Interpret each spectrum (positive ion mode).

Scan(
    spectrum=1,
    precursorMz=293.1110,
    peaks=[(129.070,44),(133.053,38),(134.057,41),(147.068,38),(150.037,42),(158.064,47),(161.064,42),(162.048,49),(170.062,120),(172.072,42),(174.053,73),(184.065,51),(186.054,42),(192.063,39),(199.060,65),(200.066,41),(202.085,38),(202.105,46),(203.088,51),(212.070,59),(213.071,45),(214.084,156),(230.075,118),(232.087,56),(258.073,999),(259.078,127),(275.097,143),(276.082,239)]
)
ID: Tentative composition C14H17N2O5+. RT 197 s.

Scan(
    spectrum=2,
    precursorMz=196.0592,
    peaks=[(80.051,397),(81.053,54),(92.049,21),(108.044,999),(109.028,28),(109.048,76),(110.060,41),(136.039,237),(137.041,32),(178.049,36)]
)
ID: Likely N-Acetyl Mesalazine, CC(=O)Nc1ccc(O)c(C(=O)O)c1 (C9H9NO4, [M+H]+). Class: Benzene and substituted derivatives. Estimated probability 0.84. RT 177 s.
Chance of each structure for C9H9NO4 [M+H]+: N-Acetyl Mesalazine, CC(=O)Nc1ccc(O)c(C(=O)O)c1, p=84% | something else, p=16%
Assigned peaks: 136.039 = C7H6NO2+ (loss of C2H4O2) | 110.060 = C6H8NO+ (loss of C3H2O3) | 108.044 = C6H6NO+ (loss of C3H4O3)

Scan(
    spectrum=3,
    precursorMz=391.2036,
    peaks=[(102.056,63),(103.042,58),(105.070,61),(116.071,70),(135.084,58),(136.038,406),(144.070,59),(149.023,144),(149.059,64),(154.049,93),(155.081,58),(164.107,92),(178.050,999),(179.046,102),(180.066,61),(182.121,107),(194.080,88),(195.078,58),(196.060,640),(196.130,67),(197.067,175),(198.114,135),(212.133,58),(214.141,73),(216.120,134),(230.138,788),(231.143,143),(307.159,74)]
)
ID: C17H31N2O8+; most likely C17H30N2O8 as [M+H]+. No structure assigned. This scan alone may not settle the call. Estimated probability 0.72. RT 163 s.
Chance of each structure for C17H30N2O8 [M+H]+: CC(C)CC(NCC(=O)C(O)C(O)C(O)CO)C(=O)N1CCCC1C(=O)O (in silico), p=13% | something else, p=87%
Assigned peaks: 230.138 = C11H20NO4+ | 198.114 = C13H14N2+• | 197.067 = C9H11NO4+• | 196.060 = C9H10NO4+ | 194.080 = C10H12NO3+ | 180.066 = C9H10NO3+ | 178.050 = C9H8NO3+ | 164.107 = C10H14NO+ | 155.081 = C7H11N2O2+ | 154.049 = C7H8NO3+ | 149.059 = C9H9O2+ | 149.023 = C8H5O3+ | 116.071 = C5H10NO2+ | 105.070 = C8H9+ | 102.056 = C4H8NO2+

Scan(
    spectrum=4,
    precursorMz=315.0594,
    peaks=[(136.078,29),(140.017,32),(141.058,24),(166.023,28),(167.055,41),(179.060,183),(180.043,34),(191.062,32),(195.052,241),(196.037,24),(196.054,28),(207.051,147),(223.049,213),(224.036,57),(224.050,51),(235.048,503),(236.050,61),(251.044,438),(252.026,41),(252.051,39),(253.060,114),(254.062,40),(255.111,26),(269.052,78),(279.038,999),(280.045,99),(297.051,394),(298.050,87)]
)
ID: C15H11N2O6+; most likely C15H10N2O6 as [M+H]+. No structure assigned. Estimated probability 0.96. RT 174 s.
Assigned peaks: 297.051 = C15H9N2O5+ (loss of H2O) | 253.060 = C14H9N2O3+ (loss of CH2O3) | 235.048 = C11H9NO5+• | 223.049 = C13H7N2O2+ (loss of C2H4O4) | 179.060 = C12H7N2+

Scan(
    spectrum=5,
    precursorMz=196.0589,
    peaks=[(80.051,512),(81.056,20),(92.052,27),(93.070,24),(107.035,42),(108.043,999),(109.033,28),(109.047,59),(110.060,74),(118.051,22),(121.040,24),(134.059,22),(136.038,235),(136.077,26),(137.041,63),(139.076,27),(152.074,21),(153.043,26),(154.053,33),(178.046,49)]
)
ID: Likely N-Acetyl Mesalazine, CC(=O)Nc1ccc(O)c(C(=O)O)c1 (C9H9NO4, [M+H]+). Class: Benzene and substituted derivatives. This scan alone may not settle the call. Estimated probability 0.82. RT 166 s.
Chance of each structure for C9H9NO4 [M+H]+: N-Acetyl Mesalazine, CC(=O)Nc1ccc(O)c(C(=O)O)c1, p=82% | something else, p=18%
Assigned peaks: 110.060 = C6H8NO+ (loss of C3H2O3) | 108.043 = C6H6NO+ (loss of C3H4O3) | 107.035 = C3H7O4+ (loss of C6H3N)

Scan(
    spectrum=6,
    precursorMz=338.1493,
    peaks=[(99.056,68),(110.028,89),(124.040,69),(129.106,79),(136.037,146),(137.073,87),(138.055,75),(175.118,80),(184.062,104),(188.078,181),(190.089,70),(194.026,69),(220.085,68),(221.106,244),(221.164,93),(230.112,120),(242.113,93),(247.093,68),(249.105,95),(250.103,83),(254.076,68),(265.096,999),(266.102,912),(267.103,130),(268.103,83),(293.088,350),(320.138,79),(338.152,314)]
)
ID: Likely Zolpidem carboxylic acid, Cc1ccc2nc(-c3ccc(C(=O)O)cc3)c(CC(=O)N(C)C)n2c1 or a close isomer (C19H19N3O3, [M+H]+). RT 187 s.

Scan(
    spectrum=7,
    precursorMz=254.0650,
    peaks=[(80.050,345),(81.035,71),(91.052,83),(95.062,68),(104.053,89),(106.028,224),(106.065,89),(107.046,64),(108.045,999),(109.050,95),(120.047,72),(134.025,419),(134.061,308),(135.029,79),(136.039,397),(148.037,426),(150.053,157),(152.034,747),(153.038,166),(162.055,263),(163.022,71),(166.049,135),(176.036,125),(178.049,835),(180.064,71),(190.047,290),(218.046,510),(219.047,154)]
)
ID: [M+H]+ of C11H11NO6; best candidate, uncertain: 5-(3-carboxypropanoylamino)-2-hydroxybenzoic acid, O=C(O)CCC(=O)Nc1ccc(O)c(C(=O)O)c1. Class: Benzene and substituted derivatives. Estimated probability 0.62. RT 187 s.
Chance of each structure for C11H11NO6 [M+H]+: 5-(3-carboxypropanoylamino)-2-hydroxybenzoic acid, O=C(O)CCC(=O)Nc1ccc(O)c(C(=O)O)c1, p=62% | something else, p=38%
Assigned peaks: 218.046 = C11H8NO4+ (loss of 2 H2O) | 178.049 = C9H8NO3+ (loss of C2H4O3) | 166.049 = C8H8NO3+ (loss of C3H4O3) | 162.055 = C9H8NO2+ (loss of C2H4O4) | 152.034 = C7H6NO3+ | 136.039 = C7H6NO2+ | 108.045 = C6H6NO+ | 106.065 = C7H8N+ | 106.028 = C6H4NO+

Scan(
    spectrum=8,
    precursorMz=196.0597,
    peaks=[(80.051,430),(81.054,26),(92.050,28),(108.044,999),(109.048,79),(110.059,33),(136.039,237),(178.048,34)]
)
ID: Likely N-Acetyl Mesalazine, CC(=O)Nc1ccc(O)c(C(=O)O)c1 (C9H9NO4, [M+H]+). Class: Benzene and substituted derivatives. This scan alone may not settle the call. Estimated probability 0.82. RT 180 s.
Chance of each structure for C9H9NO4 [M+H]+: N-Acetyl Mesalazine, CC(=O)Nc1ccc(O)c(C(=O)O)c1, p=82% | something else, p=18%
Assigned peaks: 136.039 = C7H6NO2+ (loss of C2H4O2) | 108.044 = C6H6NO+ (loss of C3H4O3)

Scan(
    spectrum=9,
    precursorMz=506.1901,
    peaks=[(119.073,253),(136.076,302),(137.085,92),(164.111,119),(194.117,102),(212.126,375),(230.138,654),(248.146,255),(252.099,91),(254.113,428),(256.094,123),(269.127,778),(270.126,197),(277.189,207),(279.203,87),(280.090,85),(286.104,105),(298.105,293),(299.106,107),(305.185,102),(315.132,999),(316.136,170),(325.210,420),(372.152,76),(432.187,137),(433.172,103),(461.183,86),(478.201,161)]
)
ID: C27H28N3O7+; most likely C27H27N3O7 as [M+H]+. No structure assigned. Class: Carboxylic acids and derivatives. This scan alone may not settle the call. Estimated probability 0.90. RT 195 s.
Chance of each structure for C27H27N3O7 [M+H]+: NC1Cc2ccc(O)c(c2)Oc2ccc(cc2)CC(C(=O)O)NC(=O)C(Cc2ccc(O)cc2)NC1=O (in silico), p=12% | something else, p=88%
Assigned peaks: 315.132 = C17H19N2O4+ | 298.105 = C14H18O7+• | 286.104 = C11H16N3O6+ | 270.126 = C20H16N+ | 269.127 = C16H17N2O2+ | 256.094 = C12H16O6+• | 254.113 = C11H16N3O4+ | 230.138 = C11H20NO4+ | 194.117 = C11H16NO2+ | 136.076 = C8H10NO+ | 119.073 = C8H9N+•

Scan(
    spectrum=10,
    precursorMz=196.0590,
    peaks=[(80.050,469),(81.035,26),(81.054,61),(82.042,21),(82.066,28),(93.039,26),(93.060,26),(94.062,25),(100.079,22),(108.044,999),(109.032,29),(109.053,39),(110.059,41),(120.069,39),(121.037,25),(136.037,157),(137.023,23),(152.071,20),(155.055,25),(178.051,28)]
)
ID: Likely N-Acetyl Mesalazine, CC(=O)Nc1ccc(O)c(C(=O)O)c1 (C9H9NO4, [M+H]+). Class: Benzene and substituted derivatives. Estimated probability 0.79. RT 164 s.
Chance of each structure for C9H9NO4 [M+H]+: N-Acetyl Mesalazine, CC(=O)Nc1ccc(O)c(C(=O)O)c1, p=79% | something else, p=21%
Assigned peaks: 110.059 = C6H8NO+ (loss of C3H2O3) | 108.044 = C6H6NO+ (loss of C3H4O3) | 80.050 = C5H6N+

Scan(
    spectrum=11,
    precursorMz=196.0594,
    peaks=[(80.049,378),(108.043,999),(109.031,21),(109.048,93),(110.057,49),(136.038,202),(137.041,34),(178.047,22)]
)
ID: Likely N-Acetyl Mesalazine, CC(=O)Nc1ccc(O)c(C(=O)O)c1 (C9H9NO4, [M+H]+). Class: Benzene and substituted derivatives. Estimated probability 0.84. RT 176 s.
Chance of each structure for C9H9NO4 [M+H]+: N-Acetyl Mesalazine, CC(=O)Nc1ccc(O)c(C(=O)O)c1, p=84% | something else, p=16%
Assigned peaks: 136.038 = C7H6NO2+ (loss of C2H4O2) | 108.043 = C6H6NO+ (loss of C3H4O3) | 80.049 = C5H6N+

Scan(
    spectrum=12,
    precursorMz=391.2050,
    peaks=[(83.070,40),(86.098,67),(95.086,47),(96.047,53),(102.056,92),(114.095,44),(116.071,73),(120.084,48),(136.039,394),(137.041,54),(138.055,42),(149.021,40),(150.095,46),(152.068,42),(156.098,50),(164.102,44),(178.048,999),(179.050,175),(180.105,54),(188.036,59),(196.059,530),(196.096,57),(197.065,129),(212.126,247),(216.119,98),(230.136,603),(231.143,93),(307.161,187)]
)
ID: Tentative composition C17H31N2O8+. This scan alone may not settle the call. RT 166 s.

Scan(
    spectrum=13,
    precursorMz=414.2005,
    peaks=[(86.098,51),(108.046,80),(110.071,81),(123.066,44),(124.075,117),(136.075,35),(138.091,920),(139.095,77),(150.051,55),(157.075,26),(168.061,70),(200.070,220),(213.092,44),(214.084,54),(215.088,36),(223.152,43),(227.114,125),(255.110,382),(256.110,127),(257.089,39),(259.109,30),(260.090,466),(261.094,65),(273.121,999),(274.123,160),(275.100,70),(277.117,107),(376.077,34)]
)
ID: Tentative composition C22H28N3O5+. This scan alone may not settle the call. Estimated probability 0.64. RT 196 s.
Assigned peaks: 277.117 = C14H17N2O4+ | 260.090 = C14H14NO4+ | 256.110 = C16H16O3+• | 255.110 = C12H17NO5+• | 227.114 = C11H17NO4+• | 213.092 = C14H13O2+ | 200.070 = C12H10NO2+ | 168.061 = C3H10N3O5+ | 150.051 = C3H8N3O4+ | 138.091 = C8H12NO+ | 124.075 = C7H10NO+ | 123.066 = C4H11O4+ | 110.071 = C5H8N3+

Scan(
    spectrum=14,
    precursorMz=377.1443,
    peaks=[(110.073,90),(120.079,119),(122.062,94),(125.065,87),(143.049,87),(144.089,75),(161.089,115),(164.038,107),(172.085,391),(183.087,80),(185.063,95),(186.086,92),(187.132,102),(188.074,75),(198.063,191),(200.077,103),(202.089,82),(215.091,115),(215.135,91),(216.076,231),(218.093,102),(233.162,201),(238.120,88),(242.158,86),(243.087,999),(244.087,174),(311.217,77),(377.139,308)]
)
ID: [M+H]+ of C17H20N4O6; best candidate, uncertain: Riboflavin, Cc1cc2nc3c(=O)[nH]c(=O)nc-3n(CC(O)C(O)C(O)CO)c2cc1C. Class: Pteridines and derivatives. Estimated probability 0.66. RT 192 s.
Chance of each structure for C17H20N4O6 [M+H]+: Riboflavin, Cc1cc2nc3c(=O)[nH]c(=O)nc-3n(CC(O)C(O)C(O)CO)c2cc1C, p=66% | Cc1cc2nc(-c3nnco3)c(=O)n(CC(O)C(O)C(O)CO)c2cc1C, p=7% | Cc1cc2nc3[nH]c(=O)n(CC(O)C(O)C(O)CO)c(=O)c3nc2cc1C, p=6% | Cc1cccc2c1nc1c(=O)n(C)c(=O)nc-1n2CC(O)C(O)C(O)CO, p=4% | something else, p=17%
Assigned peaks: 244.087 = C16H10N3+ | 216.076 = C11H10N3O2+ | 215.091 = C10H15O5+ | 198.063 = C8H10N2O4+• | 186.086 = C7H12N3O3+ | 143.049 = C10H7O+

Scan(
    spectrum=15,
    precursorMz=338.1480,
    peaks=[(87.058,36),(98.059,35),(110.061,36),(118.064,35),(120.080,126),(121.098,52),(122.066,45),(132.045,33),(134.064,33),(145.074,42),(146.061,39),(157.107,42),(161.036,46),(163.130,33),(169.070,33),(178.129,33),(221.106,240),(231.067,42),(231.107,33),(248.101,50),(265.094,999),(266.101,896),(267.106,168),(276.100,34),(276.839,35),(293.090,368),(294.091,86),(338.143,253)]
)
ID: Tentative composition C19H20N3O3+. This scan alone may not settle the call. Much of the strong signal is not assigned to this ion. RT 192 s.

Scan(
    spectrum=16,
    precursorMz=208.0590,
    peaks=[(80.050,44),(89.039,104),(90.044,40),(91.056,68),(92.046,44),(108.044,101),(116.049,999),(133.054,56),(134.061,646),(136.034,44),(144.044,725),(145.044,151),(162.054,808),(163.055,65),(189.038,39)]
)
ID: Tentative composition C10H10NO4+. The call may need more than this one scan. Estimated probability 0.80. RT 181 s.
Chance of each structure for C10H9NO4 [M+H]+: 2-(7-hydroxy-2-oxo-1,3-dihydroindol-3-yl)acetic acid, O=C(O)CC1C(=O)Nc2c(O)cccc21, p=10% | 2-(6-hydroxy-2-oxo-1,3-dihydroindol-3-yl)acetic acid, O=C(O)CC1C(=O)Nc2cc(O)ccc21, p=3% | something else, p=87%
Assigned peaks: 144.044 = C9H6NO+ (loss of CH2O2 + H2O) | 116.049 = C8H6N+ (loss of C2H4O4) | 108.044 = C6H6NO+ | 89.039 = C7H5+ | 80.050 = C5H6N+

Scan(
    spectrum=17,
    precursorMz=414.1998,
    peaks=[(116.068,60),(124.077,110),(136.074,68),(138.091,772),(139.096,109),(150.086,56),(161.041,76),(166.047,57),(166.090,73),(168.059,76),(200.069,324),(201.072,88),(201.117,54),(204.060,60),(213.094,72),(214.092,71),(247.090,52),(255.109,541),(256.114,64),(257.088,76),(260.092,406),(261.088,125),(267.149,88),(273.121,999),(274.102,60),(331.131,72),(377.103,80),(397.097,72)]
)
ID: Tentative composition C22H28N3O5+. Estimated probability 0.55. RT 184 s.
Chance of each structure for C22H27N3O5 [M+H]+: COc1cc2c(=O)c(C(=O)O)cn(C3CC3)c2c(OC)c1N1CC2CCCNC2C1, p=22% | O=C(COC(=O)c1ccc2c(=O)n3c(nc2c1)CCCCCC3)NCC1CCCO1, p=4% | something else, p=74%
Assigned peaks: 273.121 = C15H17N2O3+ | 267.149 = C17H19N2O+ | 261.088 = C13H13N2O4+ | 260.092 = C14H14NO4+ | 255.109 = C12H17NO5+• | 200.069 = C12H10NO2+ | 166.047 = C3H8N3O5+ | 150.086 = C4H12N3O3+ | 138.091 = C8H12NO+

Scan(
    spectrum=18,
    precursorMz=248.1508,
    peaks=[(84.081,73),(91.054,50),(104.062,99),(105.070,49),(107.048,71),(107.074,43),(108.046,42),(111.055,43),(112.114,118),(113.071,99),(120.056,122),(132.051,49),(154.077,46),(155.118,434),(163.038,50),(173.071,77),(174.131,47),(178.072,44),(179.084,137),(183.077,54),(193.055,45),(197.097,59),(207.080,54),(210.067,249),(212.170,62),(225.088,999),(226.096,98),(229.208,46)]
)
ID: Fragments with one fitting formula: 155.118 C8H15N2O+, 113.071 C5H9N2O+, 84.081 C5H10N+. RT 192 s.

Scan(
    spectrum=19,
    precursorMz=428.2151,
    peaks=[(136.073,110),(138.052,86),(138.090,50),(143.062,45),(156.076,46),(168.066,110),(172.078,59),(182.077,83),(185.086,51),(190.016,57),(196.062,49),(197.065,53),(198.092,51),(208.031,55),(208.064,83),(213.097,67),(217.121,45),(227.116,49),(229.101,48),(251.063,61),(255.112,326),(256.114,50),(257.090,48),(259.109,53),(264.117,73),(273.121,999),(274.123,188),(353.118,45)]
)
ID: Tentative composition C23H30N3O5+. This scan alone may not settle the call. RT 178 s.

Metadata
The study covers: Homo sapiens, Bacteria
Instrument: Orbitrap Fusion
Preparation in this study: Fecal samples; TMT MS3 quantitative proteomics on Orbitrap Fusion; metabolomics by LC-MS/MS on Bruker Maxis qTOF.
Data set: UC Severity Multiomics MSV000082094
Keywords: Ulcerative Colitis, Metaproteomics, Quantitative Proteomics
Accession: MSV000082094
